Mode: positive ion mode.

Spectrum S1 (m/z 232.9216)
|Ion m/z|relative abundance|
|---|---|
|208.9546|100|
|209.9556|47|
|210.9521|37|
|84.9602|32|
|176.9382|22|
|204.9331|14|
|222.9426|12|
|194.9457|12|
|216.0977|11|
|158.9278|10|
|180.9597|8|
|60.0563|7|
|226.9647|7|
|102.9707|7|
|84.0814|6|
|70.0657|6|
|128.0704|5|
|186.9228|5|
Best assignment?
Reads as inorganic or metal-containing ion. It comes off at 15 s.

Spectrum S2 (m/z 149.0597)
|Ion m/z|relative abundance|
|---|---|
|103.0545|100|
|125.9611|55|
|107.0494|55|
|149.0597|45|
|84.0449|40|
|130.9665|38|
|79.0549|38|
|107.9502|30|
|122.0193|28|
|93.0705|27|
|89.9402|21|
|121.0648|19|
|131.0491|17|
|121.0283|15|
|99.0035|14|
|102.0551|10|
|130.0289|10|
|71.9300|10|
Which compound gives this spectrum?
Likely formula C9H8O2 ([M+H]+, ion C9H9O2+). It comes off at 34 s.
Peak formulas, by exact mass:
79.0549: C6H7+ (loss of C3H2O2)
93.0705: C7H9+ (loss of C2O2)
103.0545: C8H7+ (loss of CH2O2)
107.0494: C7H7O+ (loss of C2H2O)
121.0283: C7H5O2+ (loss of C2H4)
121.0648: C8H9O+ (loss of CO)
131.0491: C9H7O+ (loss of H2O)
149.0597: C9H9O2+ precursor

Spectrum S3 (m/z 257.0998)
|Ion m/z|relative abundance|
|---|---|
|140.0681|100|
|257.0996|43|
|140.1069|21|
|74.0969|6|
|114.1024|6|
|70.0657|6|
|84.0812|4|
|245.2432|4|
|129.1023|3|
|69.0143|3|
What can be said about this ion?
Low-mass fragments fit 114.1024 C5H12N3+, 74.0969 C4H12N+, 70.0657 C4H8N+. No formula scored well. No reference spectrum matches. It comes off at 39 s.

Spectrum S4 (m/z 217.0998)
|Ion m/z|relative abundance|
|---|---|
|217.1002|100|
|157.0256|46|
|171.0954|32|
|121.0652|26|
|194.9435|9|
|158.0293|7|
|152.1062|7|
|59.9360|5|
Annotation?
Precursor loses CH2O2 to 171.0954. No formula scored well. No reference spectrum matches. It comes off at 40 s.

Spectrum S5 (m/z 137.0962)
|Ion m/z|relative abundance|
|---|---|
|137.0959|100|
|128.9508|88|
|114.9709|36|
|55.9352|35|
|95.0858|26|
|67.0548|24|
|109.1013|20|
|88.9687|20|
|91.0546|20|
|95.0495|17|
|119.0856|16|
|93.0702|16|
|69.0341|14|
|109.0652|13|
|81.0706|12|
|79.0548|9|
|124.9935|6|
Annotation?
Composition C9H13O+; not identified further. It comes off at 88 s.

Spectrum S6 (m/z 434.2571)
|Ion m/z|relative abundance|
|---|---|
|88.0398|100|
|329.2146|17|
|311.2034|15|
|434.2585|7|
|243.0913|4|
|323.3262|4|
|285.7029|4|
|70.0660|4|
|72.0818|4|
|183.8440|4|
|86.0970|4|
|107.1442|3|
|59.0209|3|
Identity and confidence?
Low-mass fragments fit 88.0398 C3H6NO2+. Formula candidates: C21H40NO6S+ (score 0.28, explains 45%). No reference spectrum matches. It comes off at 156 s.

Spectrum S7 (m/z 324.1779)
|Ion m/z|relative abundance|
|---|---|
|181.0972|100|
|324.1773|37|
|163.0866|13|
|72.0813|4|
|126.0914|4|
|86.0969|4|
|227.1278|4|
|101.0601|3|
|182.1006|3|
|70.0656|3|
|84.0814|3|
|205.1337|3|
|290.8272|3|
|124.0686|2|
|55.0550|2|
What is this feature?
Composition C15H27NNaO5+; not identified further. This ion alone may not settle the call. It comes off at 158 s.

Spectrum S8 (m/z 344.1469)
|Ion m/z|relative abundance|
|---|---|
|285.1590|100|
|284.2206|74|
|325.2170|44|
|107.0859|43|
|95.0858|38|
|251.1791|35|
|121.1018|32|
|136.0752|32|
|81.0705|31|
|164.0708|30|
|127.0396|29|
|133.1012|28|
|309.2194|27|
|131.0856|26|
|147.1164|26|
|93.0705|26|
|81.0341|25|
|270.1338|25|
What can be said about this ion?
Low-mass fragments fit 133.1012 C10H13+, 131.0856 C10H11+, 127.0396 C6H7O3+, 121.1018 C9H13+, 107.0859 C8H11+, 95.0858 C7H11+, 81.0341 C5H5O+. No formula scored well. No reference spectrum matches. It comes off at 230 s.

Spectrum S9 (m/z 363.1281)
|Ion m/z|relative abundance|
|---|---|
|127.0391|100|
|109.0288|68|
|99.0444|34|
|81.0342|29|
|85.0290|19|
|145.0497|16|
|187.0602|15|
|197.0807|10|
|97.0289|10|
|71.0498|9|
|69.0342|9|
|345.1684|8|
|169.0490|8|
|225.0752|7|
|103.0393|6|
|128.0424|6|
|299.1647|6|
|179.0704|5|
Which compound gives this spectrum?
Likely formula C15H22O10 ([M+H]+, ion C15H23O10+). It comes off at 231 s.
Peak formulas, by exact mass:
69.0342: C4H5O+
71.0498: C4H7O+
81.0342: C5H5O+
85.0290: C4H5O2+
97.0289: C5H5O2+
99.0444: C5H7O2+
103.0393: C4H7O3+
109.0288: C6H5O2+
127.0391: C6H7O3+
145.0497: C6H9O4+
169.0490: C8H9O4+
179.0704: C10H11O3+
187.0602: C8H11O5+
197.0807: C10H13O4+
225.0752: C11H13O5+

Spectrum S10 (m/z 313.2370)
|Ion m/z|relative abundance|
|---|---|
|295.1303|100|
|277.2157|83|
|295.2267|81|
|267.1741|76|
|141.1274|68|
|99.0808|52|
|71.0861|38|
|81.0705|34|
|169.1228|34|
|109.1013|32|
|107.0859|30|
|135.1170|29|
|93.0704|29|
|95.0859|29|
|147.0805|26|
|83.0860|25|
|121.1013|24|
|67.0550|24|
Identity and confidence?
Composition C18H33O4+; not identified further. It comes off at 253 s.
Peak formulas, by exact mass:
67.0550: C5H7+
71.0861: C5H11+
81.0705: C6H9+
83.0860: C6H11+
93.0704: C7H9+
95.0859: C7H11+
99.0808: C6H11O+
107.0859: C8H11+
109.1013: C8H13+
121.1013: C9H13+
135.1170: C10H15+
141.1274: C9H17O+
147.0805: C10H11O+
169.1228: C10H17O2+
277.2157: C18H29O2+ (loss of 2 H2O)
295.2267: C18H31O3+ (loss of H2O)

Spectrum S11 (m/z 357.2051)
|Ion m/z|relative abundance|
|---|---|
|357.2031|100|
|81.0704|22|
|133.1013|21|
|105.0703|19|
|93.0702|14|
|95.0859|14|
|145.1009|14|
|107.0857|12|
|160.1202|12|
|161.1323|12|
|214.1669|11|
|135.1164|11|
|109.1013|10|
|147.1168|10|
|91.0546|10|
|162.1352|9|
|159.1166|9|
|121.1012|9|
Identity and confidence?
Low-mass fragments fit 159.1166 C12H15+, 147.1168 C11H15+, 133.1013 C10H13+, 121.1012 C9H13+, 109.1013 C8H13+, 107.0857 C8H11+, 105.0703 C8H9+, 95.0859 C7H11+, 93.0702 C7H9+, 91.0546 C7H7+, 81.0704 C6H9+. Often a marker: 91.0546 (benzyl or tropylium); isomers are possible. Formula candidates: C22H29O4+ (score 0.22, explains 62%). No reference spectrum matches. It comes off at 260 s.

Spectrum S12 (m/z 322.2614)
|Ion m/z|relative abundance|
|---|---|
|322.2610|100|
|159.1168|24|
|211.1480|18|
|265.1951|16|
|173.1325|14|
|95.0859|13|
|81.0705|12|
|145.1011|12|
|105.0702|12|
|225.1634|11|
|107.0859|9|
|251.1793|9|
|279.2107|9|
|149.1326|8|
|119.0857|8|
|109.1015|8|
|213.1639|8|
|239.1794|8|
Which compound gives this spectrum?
Low-mass fragments fit 119.0857 C9H11+, 109.1015 C8H13+, 107.0859 C8H11+, 105.0702 C8H9+, 95.0859 C7H11+, 81.0705 C6H9+. No formula scored well. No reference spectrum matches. It comes off at 307 s.

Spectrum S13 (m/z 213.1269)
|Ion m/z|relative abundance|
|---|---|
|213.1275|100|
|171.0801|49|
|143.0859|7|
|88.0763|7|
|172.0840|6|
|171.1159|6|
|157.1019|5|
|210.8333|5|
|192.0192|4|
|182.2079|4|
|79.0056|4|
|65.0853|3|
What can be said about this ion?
Composition C15H17O+; not identified further. This scan alone may not settle the call. It comes off at 362 s.
Peak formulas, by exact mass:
143.0859: C11H11+ (loss of C4H6O)
157.1019: C12H13+ (loss of C3H4O)
171.0801: C12H11O+ (loss of C3H6)
213.1275: C15H17O+ precursor

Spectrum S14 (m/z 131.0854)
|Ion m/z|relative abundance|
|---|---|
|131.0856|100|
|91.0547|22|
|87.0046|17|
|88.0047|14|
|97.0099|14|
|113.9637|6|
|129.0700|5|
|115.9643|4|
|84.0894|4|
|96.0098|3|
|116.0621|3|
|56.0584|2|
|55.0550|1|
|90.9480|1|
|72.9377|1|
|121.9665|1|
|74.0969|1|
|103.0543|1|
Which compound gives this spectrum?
Ion formula probably C10H11+. It comes off at 416 s.

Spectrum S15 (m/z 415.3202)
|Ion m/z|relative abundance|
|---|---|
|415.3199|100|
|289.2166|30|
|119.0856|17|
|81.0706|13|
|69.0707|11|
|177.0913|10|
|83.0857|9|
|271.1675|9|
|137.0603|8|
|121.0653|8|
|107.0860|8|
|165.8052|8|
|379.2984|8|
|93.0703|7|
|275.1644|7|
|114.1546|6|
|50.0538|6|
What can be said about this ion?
Likely formula C27H42O3 ([M+H]+, ion C27H43O3+). It comes off at 428 s.
Ranked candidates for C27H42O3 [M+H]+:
5alpha,9alpha-epidioxy-cholesta-6,8(14)-dien-3beta-ol, CC(C)CCCC(C)C1CCC2=C3C=CC45CC(O)CCC4(C)C3(CCC21C)OO5: 22%
CCCCCCC(C)(C)c1cc2c(c3c1CCCO3)C1CC(O)CCC1C(C)(C)O2: 11%
C=C1C(=O)CC(O)CC1=CC1OC12CCCC1(C)C(C(C)CCCC(C)C)CCC12: 6%
other: 61%
Peak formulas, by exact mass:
69.0707: C5H9+
81.0706: C6H9+
83.0857: C6H11+
93.0703: C7H9+
107.0860: C8H11+
119.0856: C9H11+
121.0653: C8H9O+
137.0603: C8H9O2+
177.0913: C11H13O2+
275.1644: C17H23O3+
289.2166: C19H29O2+
415.3199: C27H43O3+ precursor

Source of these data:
Sample origin: Rattus norvegicus
MS platform: Q Exactive
Time: time point 2
Treatment: control diet
Strain: Sprague Dawley
Extract: methanol-water methanol-water (1:1)
Material: feces
Latitude and longitude as deposited: 42.06 N, 87.67 W
Method: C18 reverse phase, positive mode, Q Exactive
Data set: ONR Primary - Stool and Plasma
Keywords: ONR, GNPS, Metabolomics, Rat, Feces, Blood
